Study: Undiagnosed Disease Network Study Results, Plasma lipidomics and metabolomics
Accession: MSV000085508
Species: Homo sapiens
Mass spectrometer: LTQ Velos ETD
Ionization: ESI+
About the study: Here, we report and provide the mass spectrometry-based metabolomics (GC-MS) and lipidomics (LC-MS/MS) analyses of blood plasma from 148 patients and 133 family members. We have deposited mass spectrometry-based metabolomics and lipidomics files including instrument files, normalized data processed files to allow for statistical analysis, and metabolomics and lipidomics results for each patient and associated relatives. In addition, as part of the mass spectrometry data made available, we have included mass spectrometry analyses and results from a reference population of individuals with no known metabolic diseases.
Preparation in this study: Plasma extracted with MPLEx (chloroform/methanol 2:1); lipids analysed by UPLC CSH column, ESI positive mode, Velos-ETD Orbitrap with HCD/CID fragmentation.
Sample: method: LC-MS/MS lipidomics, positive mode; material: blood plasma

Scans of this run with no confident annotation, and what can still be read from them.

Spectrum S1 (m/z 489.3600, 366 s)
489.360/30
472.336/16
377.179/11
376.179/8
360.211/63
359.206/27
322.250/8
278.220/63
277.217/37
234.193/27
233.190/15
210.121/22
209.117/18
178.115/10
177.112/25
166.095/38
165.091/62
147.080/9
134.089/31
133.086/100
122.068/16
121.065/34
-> The ion is C26H50NO7+. What was isolated is the M+1 isotope of that ion.

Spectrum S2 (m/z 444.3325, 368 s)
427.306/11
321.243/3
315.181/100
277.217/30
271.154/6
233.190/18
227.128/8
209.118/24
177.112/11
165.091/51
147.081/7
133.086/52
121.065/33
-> Neutral losses: NH3 to 427.306. Fragment formulas: 315.181 C16H27O6+, 165.091 C10H13O2+, 121.065 C8H9O+. [M+NH4]+ of C24H42O6, probably CC(C)(C)CC(C)(C)c1ccc(OCCOCCOCCOCCOCCO)cc1. Likely class: Benzene and substituted derivatives.
Candidates for C24H42O6 [M+NH4]+, with the chance of each: CC(C)(C)CC(C)(C)c1ccc(OCCOCCOCCOCCOCCO)cc1, p=0.71; CCCCCC(C)(C)c1ccc(OCCOCCOCCOCCOCCO)cc1, p=0.04; not listed, p=0.25

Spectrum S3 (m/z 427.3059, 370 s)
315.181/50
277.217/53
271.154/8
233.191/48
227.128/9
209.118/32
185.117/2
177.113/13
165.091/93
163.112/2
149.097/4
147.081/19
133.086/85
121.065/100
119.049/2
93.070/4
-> Main product ions: 315.181 C16H27O6+, 277.217 C18H29O2+, 233.191 C16H25O+, 209.118 C12H17O3+, 165.091 C10H13O2+, 121.065 C8H9O+. [M+H]+ of C24H42O6; best candidate, uncertain: CC(C)(C)CC(C)(C)c1ccc(OCCOCCOCCOCCOCCO)cc1.
Candidates for C24H42O6 [M+H]+, with the chance of each: CC(C)(C)CC(C)(C)c1ccc(OCCOCCOCCOCCOCCO)cc1, p=0.69; CCCCCC(C)(C)c1ccc(OCCOCCOCCOCCOCCO)cc1, p=0.04; not listed, p=0.27

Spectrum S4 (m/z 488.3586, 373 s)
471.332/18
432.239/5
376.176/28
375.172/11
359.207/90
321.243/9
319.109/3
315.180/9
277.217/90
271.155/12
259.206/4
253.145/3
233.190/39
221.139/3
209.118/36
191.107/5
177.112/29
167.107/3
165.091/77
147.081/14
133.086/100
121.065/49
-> Neutral losses: NH3 to 471.332. Fragments: 359.207 C18H31O7+, 233.190 C16H25O+, 165.091 C10H13O2+, 121.065 C8H9O+. [M+NH4]+ of C26H46O7, probably CC(C)(C)CC(C)(C)c1ccc(OCCOCCOCCOCCOCCOCCO)cc1. Likely class: Benzene and substituted derivatives.
Candidates for C26H46O7 [M+NH4]+, with the chance of each: CC(C)(C)CC(C)(C)c1ccc(OCCOCCOCCOCCOCCOCCO)cc1, p=0.73; not listed, p=0.27

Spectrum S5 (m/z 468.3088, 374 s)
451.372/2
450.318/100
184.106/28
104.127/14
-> Ion formula probably C22H47NO7P+. Some main peaks are unassigned, so the spectrum may be mixed.

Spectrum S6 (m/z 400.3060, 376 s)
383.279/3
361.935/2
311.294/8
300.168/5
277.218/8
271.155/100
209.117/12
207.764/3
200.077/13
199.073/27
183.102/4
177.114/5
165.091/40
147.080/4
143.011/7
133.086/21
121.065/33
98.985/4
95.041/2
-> Fragments: 271.155 C14H23O5+, 209.117 C12H17O3+, 165.091 C10H13O2+, 121.065 C8H9O+. [M+NH4]+ of C22H38O5, probably Triton X-45(n=4), CC(C)(C)CC(C)(C)c1ccc(OCCOCCOCCOCCO)cc1. Likely class: Benzene and substituted derivatives.
Candidates for C22H38O5 [M+NH4]+, with the chance of each: Triton X-45(n=4), CC(C)(C)CC(C)(C)c1ccc(OCCOCCOCCOCCO)cc1, p=0.70; not listed, p=0.30

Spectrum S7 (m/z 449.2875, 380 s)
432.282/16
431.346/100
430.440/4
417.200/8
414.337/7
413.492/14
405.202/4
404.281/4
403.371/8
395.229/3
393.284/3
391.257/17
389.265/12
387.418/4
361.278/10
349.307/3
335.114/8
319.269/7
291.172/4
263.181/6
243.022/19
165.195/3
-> The ion is C24H42NaO6+. This ion alone may not settle the call.

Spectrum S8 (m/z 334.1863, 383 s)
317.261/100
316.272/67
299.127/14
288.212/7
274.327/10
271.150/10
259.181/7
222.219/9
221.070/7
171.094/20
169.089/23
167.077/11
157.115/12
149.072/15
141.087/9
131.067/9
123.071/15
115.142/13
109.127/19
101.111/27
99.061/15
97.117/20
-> The ion is C15H28NO7+. A better scan would help confirm this.

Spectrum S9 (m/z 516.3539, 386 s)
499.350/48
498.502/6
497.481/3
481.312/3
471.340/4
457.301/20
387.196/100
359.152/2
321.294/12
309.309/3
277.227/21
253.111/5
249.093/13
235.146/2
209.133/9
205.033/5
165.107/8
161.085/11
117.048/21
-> The ion is C27H50NO8+. A better scan would help confirm this.

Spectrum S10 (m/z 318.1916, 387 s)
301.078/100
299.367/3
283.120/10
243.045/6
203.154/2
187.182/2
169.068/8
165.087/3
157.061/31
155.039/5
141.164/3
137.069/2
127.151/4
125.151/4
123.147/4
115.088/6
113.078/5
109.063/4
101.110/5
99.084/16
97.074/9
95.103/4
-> Ion formula probably C15H28NO6+. A better scan would help confirm this. Some main peaks are unassigned, so the spectrum may be mixed.

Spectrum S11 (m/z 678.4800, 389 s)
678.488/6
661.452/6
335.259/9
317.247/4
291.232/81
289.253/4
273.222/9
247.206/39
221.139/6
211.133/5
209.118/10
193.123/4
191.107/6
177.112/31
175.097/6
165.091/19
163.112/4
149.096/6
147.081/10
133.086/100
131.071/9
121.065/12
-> Main product ions: 291.232 C19H31O2+, 247.206 C17H27O+, 133.086 C6H13O3+. [M+NH4]+ of C35H64O11; a weak lead is CCCCCCCCCc1ccc(OCCOCCOCCOCCOCCOCCOCCOCCOCCOCCO)cc1 or something close to it. Likely class: Phenol ethers.
Candidates for C35H64O11 [M+NH4]+, with the chance of each: CCCCCCCCCc1ccc(OCCOCCOCCOCCOCCOCCOCCOCCOCCOCCO)cc1, p=0.34; CC(C)CC(C)CC(C)c1ccc(OCCOCCOCCOCCOCCOCCOCCOCCOCCOCCO)cc1, p=0.06; CCC(C)CCC(CC)c1ccc(OCCOCCOCCOCCOCCOCCOCCOCCOCCOCCO)cc1, p=0.06; CCCCCCC(C)(C)c1ccc(OCCOCCOCCOCCOCCOCCOCCOCCOCCOCCO)cc1, p=0.04; CC(C)CCCCCCc1ccc(OCCOCCOCCOCCOCCOCCOCCOCCOCCOCCO)cc1, p=0.03; not listed, p=0.47

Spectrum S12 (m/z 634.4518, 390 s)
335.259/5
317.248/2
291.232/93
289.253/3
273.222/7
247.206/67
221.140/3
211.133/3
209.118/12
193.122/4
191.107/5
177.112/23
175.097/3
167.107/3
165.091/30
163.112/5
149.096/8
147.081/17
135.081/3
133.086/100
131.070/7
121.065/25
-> Assigned ions: 291.232 C19H31O2+, 133.086 C6H13O3+. [M+NH4]+ of C33H60O10; best candidate, uncertain: Nonoxynol-9, CCCCCCCCCc1ccc(OCCOCCOCCOCCOCCOCCOCCOCCOCCO)cc1. Likely class: Phenol ethers.
Candidates for C33H60O10 [M+NH4]+, with the chance of each: Nonoxynol-9, CCCCCCCCCc1ccc(OCCOCCOCCOCCOCCOCCOCCOCCOCCO)cc1, p=0.52; CCC(C)CCC(CC)c1ccc(OCCOCCOCCOCCOCCOCCOCCOCCOCCO)cc1, p=0.07; CCC(C)CC(C)(CC)c1ccc(OCCOCCOCCOCCOCCOCCOCCOCCOCCO)cc1, p=0.06; CCCCCCC(C)(C)c1ccc(OCCOCCOCCOCCOCCOCCOCCOCCOCCO)cc1, p=0.05; not listed, p=0.30

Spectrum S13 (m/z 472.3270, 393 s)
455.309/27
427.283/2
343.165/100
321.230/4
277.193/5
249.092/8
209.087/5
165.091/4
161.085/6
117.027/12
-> The ion is C25H46NO7+. A better scan would help confirm this.

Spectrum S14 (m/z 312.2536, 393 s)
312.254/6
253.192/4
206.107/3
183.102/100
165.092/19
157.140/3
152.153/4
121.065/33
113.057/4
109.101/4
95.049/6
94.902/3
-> Fragments: 183.102 C10H15O3+, 165.092 C10H13O2+, 121.065 C8H9O+, 95.049 C6H7O+. [M+NH4]+ of C18H30O3, probably NP-40, CC(C)(C)CC(C)(C)c1ccc(OCCOCCO)cc1.
Candidates for C18H30O3 [M+NH4]+, with the chance of each: NP-40, CC(C)(C)CC(C)(C)c1ccc(OCCOCCO)cc1, p=0.75; not listed, p=0.25

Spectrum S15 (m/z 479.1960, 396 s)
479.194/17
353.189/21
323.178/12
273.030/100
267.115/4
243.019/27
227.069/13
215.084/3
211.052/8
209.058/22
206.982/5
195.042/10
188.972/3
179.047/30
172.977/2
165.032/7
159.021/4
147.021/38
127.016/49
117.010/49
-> Fragments: 273.030 C7H15O7P2+, 243.019 C6H13O6P2+, 209.058 C7H14O5P+, 179.047 C6H12O4P+, 147.021 C5H8O3P+, 127.016 C2H8O4P+. Ion C21H37O8P2+, likely [M+H]+ of C21H36O8P2; structure open.
Candidates for C21H36O8P2 [M+H]+, with the chance of each: COP(=O)(OC)OCC1(CO)COP(Oc2ccc(C(C)(C)C)cc2C(C)(C)C)OC1 (in silico), p=0.13; not listed, p=0.87

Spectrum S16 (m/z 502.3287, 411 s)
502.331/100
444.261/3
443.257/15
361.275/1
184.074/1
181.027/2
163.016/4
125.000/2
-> Fragments: 443.257 C23H40O6P+, 181.027 C5H10O5P+, 163.016 C5H8O4P+, 125.000 C2H6O4P+. Ion formula probably C26H49NO6P+.

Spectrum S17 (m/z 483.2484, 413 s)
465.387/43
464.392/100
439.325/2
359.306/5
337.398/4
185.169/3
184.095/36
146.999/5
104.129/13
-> Ion formula probably C23H41NaO7P+. This ion alone may not settle the call. Some main peaks are unassigned, so the spectrum may be mixed.

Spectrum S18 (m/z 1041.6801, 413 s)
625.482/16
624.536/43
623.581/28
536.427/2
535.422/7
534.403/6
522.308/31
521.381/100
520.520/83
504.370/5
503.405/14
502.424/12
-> Ion formula probably C52H101N2O14P2+. What was isolated is the M+2 isotope of that ion.

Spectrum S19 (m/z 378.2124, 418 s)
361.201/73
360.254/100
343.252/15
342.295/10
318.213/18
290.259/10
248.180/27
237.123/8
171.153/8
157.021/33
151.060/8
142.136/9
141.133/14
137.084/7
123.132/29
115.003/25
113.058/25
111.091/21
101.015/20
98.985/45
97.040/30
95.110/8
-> By mass alone: 115.003 C4H3O4+, 97.040 C4H5N2O+. Formula: undetermined. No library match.

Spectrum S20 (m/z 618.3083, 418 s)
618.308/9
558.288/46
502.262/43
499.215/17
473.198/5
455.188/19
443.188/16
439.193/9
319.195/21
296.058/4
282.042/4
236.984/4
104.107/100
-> Neutral losses: C2H4O2 to 558.288. By mass alone: 104.107 C5H14NO+. Often a marker: 104.107 (choline); isomers are possible. Formula: undetermined. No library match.

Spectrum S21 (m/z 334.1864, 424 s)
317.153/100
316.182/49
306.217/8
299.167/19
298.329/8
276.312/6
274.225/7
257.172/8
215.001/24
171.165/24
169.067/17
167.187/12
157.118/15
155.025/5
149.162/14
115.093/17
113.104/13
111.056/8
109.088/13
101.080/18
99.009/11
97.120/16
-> The ion is C15H28NO7+. A better scan would help confirm this.

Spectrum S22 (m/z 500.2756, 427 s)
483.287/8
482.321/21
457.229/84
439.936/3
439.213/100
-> The ion is C23H44NNaO7P+. A better scan would help confirm this.
